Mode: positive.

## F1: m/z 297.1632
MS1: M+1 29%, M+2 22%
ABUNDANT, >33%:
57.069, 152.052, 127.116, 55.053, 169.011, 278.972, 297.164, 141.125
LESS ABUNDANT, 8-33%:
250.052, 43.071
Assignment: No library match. No formula scored well. Fragments with one fitting formula: 57.069 C4H9+, 55.053 C4H7+. Eluted at 715 s. CE 20.

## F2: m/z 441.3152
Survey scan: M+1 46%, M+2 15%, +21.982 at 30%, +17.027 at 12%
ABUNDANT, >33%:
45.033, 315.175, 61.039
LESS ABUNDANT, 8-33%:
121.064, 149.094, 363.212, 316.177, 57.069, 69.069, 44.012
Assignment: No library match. No formula scored well. Fragments with one fitting formula: 69.069 C5H9+, 57.069 C4H9+, 45.033 C2H5O+. Eluted at 712 s. CE 20.

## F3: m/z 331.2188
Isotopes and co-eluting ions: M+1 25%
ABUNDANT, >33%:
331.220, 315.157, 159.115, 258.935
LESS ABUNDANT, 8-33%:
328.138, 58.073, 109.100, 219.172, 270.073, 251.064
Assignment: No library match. No formula scored well. Eluted at 713 s. CE 20.

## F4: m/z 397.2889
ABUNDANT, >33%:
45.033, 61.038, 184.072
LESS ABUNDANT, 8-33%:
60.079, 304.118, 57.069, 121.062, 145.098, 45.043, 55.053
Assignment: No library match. No formula scored well. Fragments with one fitting formula: 60.079 C3H10N+, 57.069 C4H9+, 55.053 C4H7+, 45.033 C2H5O+. The spectrum may be mixed. Eluted at 714 s. CE 20.

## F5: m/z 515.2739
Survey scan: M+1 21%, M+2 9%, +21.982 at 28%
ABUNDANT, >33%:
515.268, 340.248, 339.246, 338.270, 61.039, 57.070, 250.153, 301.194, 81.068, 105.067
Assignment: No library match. No formula scored well. Losses from the precursor: C6H8O6 to 339.246. Fragments with one fitting formula: 57.070 C4H9+. Eluted at 713 s. CE 20.

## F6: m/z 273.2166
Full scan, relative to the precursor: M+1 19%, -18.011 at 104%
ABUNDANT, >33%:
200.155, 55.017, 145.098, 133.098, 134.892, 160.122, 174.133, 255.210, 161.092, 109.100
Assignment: Tentative composition C19H29O+. A better scan would help confirm this. Much of the strong signal is not assigned to this ion. Eluted at 712 s. CE 20.

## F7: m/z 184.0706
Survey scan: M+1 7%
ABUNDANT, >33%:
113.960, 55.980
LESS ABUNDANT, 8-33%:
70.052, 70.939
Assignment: Composition C5H15NO4P+; not identified further. May be an in-source fragment. Much of the strong signal is not assigned to this ion. Eluted at 715 s. CE 20.

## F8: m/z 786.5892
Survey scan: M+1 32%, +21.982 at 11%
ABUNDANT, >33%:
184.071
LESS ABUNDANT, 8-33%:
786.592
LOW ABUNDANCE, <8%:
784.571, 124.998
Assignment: Composition C44H85NO8P+; not identified further. A better scan would help confirm this. Eluted at 717 s. CE 20.
Assigned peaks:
- 124.998 C2H6O4P+
- 184.071 C5H15NO4P+
- 786.592 C44H85NO8P+ precursor

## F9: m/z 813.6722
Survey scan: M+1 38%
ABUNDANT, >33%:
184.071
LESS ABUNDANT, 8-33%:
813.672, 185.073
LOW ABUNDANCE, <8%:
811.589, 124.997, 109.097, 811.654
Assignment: Probably SM 42:2;O2, C47H93N2O6P, as [M+H]+. Eluted at 714 s. CE 20.
Assigned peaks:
- 124.997 C4HN2O3+
- 184.071 C5H15NO4P+
- 813.672 C47H94N2O6P+ precursor

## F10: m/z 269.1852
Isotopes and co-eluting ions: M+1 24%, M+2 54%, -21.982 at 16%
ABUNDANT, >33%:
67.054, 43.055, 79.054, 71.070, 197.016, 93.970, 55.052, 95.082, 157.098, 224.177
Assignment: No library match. Formula candidates: C14H25N2O3+ (score 0.20, explains 45%). Fragments with one fitting formula: 43.055 C3H7+. Eluted at 713 s. CE 20.

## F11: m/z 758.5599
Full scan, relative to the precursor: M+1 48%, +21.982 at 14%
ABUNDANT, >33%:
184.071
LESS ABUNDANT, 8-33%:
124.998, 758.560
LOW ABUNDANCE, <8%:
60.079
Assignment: A weak lead: PC 34:2, C42H80NO8P, [M+H]+. Eluted at 717 s. CE 20.
Assigned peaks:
- 60.079 C3H10N+
- 124.998 C2H6O4P+
- 184.071 C5H15NO4P+
- 758.560 C42H81NO8P+ precursor

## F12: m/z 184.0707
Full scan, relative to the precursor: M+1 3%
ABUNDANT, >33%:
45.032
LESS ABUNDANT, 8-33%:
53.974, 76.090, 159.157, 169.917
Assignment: Tentative composition C5H15NO4P+. May be an in-source fragment. Eluted at 715 s. CE 20.
Assigned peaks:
- 45.032 C2H5O+

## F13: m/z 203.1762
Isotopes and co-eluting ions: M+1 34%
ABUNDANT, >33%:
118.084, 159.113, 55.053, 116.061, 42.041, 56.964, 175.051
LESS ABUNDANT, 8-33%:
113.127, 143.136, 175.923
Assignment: Tentative composition C15H23+. May be an in-source fragment. Much of the strong signal is not assigned to this ion. Eluted at 712 s. CE 20.

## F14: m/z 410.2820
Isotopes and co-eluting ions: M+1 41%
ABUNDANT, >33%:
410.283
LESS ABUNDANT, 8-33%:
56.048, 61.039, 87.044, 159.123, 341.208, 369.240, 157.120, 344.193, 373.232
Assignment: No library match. No formula scored well. Fragments with one fitting formula: 87.044 C4H7O2+, 56.048 C3H6N+. Eluted at 715 s. CE 20.

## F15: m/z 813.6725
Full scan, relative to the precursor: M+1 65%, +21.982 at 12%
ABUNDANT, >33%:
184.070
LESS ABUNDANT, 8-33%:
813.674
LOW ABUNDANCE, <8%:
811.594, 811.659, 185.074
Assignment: Composition C47H94N2O6P+; not identified further. Eluted at 713 s. CE 20.

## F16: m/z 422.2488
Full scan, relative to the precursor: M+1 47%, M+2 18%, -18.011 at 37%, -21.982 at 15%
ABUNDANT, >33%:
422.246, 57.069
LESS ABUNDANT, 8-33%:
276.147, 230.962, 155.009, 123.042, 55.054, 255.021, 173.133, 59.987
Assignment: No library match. No formula scored well. Fragments with one fitting formula: 57.069 C4H9+, 55.054 C4H7+. Eluted at 715 s. CE 20.

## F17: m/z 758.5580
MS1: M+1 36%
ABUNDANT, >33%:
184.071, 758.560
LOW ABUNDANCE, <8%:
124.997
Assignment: A weak lead: PC 34:2, C42H80NO8P, [M+H]+. Eluted at 715 s. CE 20.
Assigned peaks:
- 124.997 C2H6O4P+
- 184.071 C5H15NO4P+
- 758.560 C42H81NO8P+ precursor

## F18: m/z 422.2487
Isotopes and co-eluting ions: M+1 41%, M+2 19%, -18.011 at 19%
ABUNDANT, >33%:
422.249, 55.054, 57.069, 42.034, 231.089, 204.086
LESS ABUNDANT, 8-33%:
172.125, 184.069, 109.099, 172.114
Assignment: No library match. No formula scored well. Fragments with one fitting formula: 57.069 C4H9+, 55.054 C4H7+, 42.034 C2H4N+. Eluted at 715 s. CE 20.

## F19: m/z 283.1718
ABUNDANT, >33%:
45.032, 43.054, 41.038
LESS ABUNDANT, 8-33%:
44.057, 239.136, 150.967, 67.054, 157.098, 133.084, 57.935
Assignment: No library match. Formula candidates: C12H27O7+ (score 0.21, explains 52%). Fragments with one fitting formula: 45.032 C2H5O+, 43.054 C3H7+, 41.038 C3H5+. The spectrum may be mixed. Eluted at 712 s. CE 20.

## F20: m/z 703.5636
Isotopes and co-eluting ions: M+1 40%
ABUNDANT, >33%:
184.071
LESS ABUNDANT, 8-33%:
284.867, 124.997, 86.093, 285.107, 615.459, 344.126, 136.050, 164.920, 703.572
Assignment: A weak lead: SM 34:1;O2, C39H79N2O6P, [M+H]+. Eluted at 715 s. CE 20.
Assigned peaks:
- 124.997 C4HN2O3+
- 184.071 C5H15NO4P+
- 703.572 C39H80N2O6P+ precursor

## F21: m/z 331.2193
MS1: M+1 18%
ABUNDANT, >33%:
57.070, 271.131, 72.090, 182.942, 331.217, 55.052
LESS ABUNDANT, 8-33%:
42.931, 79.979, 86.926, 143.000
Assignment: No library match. No formula scored well. Fragments with one fitting formula: 57.070 C4H9+, 55.052 C4H7+. Eluted at 716 s. CE 20.

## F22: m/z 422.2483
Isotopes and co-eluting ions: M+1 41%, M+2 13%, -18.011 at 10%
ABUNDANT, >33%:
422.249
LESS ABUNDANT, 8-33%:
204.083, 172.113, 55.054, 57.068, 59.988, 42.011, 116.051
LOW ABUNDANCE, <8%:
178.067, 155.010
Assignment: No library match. No formula scored well. Fragments with one fitting formula: 57.068 C4H9+, 55.054 C4H7+. Eluted at 716 s. CE 20.

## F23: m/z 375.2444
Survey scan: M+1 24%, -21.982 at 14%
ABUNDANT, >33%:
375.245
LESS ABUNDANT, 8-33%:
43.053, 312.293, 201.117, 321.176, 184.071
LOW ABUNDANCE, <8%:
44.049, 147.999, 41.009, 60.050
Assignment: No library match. No formula scored well. Fragments with one fitting formula: 44.049 C2H6N+, 43.053 C3H7+. Eluted at 714 s. CE 20.

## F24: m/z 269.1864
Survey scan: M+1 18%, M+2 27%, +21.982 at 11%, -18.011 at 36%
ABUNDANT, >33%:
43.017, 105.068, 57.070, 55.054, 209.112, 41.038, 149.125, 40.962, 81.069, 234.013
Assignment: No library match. Formula candidates: C19H25O+ (score 0.47, explains 51%). Fragments with one fitting formula: 57.070 C4H9+, 55.054 C4H7+, 43.017 C2H3O+, 41.038 C3H5+. Eluted at 712 s. CE 20.

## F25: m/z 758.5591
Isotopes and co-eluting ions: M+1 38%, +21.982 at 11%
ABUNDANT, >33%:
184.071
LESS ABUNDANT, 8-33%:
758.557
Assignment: A weak lead: PC 34:2, C42H80NO8P, [M+H]+. Eluted at 716 s. CE 20.
Assigned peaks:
- 184.071 C5H15NO4P+
- 758.557 C42H81NO8P+ precursor

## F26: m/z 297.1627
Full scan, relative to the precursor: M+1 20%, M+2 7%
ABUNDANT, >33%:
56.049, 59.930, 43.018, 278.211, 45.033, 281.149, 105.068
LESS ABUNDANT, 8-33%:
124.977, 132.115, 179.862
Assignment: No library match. No formula scored well. Fragments with one fitting formula: 56.049 C3H6N+, 45.033 C2H5O+, 43.018 C2H3O+. Eluted at 716 s. CE 20.

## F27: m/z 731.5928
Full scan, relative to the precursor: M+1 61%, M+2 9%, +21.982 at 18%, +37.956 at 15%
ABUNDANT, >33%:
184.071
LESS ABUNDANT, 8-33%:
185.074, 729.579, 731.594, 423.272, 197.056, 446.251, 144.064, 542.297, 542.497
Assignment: Composition C41H84N2O6P+; not identified further. A better scan would help confirm this. Eluted at 712 s. CE 20.
Assigned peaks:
- 144.064 C6H10NO3+
- 184.071 C5H15NO4P+
- 731.594 C41H84N2O6P+ precursor

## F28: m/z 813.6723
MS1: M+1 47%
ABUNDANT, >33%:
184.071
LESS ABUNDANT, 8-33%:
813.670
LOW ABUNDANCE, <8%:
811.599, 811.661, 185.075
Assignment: Probably SM 42:2;O2, C47H93N2O6P, as [M+H]+. Eluted at 714 s. CE 20.
Assigned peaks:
- 184.071 C5H15NO4P+

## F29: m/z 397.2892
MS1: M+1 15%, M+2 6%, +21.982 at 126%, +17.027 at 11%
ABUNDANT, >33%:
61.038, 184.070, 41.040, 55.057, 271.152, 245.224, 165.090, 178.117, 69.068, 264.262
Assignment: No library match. No formula scored well. Fragments with one fitting formula: 69.068 C5H9+, 41.040 C3H5+. Eluted at 713 s. CE 20.

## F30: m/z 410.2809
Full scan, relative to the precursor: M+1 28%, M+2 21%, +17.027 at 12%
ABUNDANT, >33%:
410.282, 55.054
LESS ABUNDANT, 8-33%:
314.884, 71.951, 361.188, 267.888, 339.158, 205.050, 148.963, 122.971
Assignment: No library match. No formula scored well. Fragments with one fitting formula: 55.054 C4H7+. Eluted at 717 s. CE 20.

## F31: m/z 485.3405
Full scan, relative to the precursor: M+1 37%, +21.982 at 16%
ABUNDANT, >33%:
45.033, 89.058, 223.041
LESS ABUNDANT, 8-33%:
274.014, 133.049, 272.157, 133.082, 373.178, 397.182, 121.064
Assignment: Tentative composition C27H49O7+. A better scan would help confirm this. Much of the strong signal is not assigned to this ion. Eluted at 717 s. CE 20.

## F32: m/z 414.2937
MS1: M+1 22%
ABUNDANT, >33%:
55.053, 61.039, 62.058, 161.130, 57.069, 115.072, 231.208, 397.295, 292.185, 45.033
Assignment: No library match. Formula candidates: C21H40N3O5+ (score 0.17, explains 86%). Fragments with one fitting formula: 62.058 C2H8NO+, 57.069 C4H9+, 55.053 C4H7+, 45.033 C2H5O+. Eluted at 712 s. CE 20.

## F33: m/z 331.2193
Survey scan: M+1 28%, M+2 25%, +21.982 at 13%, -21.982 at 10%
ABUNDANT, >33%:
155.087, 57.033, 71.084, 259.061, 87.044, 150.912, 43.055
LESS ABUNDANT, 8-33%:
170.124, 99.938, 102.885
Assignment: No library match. No formula scored well. Fragments with one fitting formula: 87.044 C4H7O2+, 71.084 C5H11+, 57.033 C3H5O+, 43.055 C3H7+. Eluted at 717 s. CE 20.

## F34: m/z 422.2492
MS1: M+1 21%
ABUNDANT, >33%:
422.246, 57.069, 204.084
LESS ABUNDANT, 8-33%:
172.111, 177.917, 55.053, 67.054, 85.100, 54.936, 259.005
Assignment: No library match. No formula scored well. Fragments with one fitting formula: 85.100 C6H13+, 57.069 C4H9+, 55.053 C4H7+. Eluted at 716 s. CE 20.

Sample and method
Species: Homo sapiens
Acquired on: Bruker TIMS tof MS
Material: urine
Extract: untreated raw urine
Run details: chromatography: Reversed phase; Bruker Intensity Solo 1.8 C18-2 (2.1 × 100 mm 1.8 μm 90 Å); factor: Metabolite peak Area; sample source: Urine
Title: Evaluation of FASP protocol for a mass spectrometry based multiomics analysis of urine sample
